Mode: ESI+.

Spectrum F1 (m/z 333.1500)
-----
MZ:80.9482 | intensity:2
MZ:82.9455 | intensity:2
MZ:84.9599 | intensity:3
MZ:85.0286 | intensity:2
MZ:105.0335 | intensity:3
MZ:121.8762 | intensity:2
MZ:140.8497 | intensity:2
MZ:148.8438 | intensity:3
MZ:149.0600 | intensity:78 | annotation:C9H9O2+
MZ:150.0631 | intensity:11
MZ:246.0230 | intensity:2
MZ:333.1519 | intensity:100 | annotation:C13H26NaO8+ precursor
-----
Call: Ion formula probably C13H26NaO8+. This ion alone may not settle the call. Confidence 0.68. It comes off at 9.5 min.

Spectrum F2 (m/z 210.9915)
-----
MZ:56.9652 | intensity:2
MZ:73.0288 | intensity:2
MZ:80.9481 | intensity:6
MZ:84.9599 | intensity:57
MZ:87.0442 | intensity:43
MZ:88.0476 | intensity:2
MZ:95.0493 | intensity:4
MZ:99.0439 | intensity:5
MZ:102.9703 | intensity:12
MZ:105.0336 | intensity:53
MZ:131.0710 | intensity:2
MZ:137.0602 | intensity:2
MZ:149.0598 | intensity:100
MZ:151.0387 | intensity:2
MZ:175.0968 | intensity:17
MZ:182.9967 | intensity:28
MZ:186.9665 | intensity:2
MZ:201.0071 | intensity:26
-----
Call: Precursor loses CO to 182.9967. By mass alone: 87.0442 C4H7O2+. Formula: undetermined. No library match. It comes off at 9.5 min.

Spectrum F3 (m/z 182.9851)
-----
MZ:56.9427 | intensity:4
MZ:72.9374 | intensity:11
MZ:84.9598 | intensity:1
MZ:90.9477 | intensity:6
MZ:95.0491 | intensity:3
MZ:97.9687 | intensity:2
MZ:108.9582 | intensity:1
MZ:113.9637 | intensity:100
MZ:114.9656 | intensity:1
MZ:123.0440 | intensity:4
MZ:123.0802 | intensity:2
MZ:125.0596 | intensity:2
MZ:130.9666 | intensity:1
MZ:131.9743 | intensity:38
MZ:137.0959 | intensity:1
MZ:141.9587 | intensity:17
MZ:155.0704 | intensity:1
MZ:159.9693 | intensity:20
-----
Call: Likely inorganic or metal-containing ion. Confidence 0.80. It comes off at 9.5 min.

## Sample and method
Source given for the study: environmental samples
Mass spectrometer: Q Exactive
Preparation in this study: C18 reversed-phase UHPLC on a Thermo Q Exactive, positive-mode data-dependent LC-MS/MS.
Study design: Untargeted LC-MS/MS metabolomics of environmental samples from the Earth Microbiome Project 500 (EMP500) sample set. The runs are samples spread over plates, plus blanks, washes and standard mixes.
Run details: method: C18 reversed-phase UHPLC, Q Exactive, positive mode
Study: EMP 500 Metabolomics
Repository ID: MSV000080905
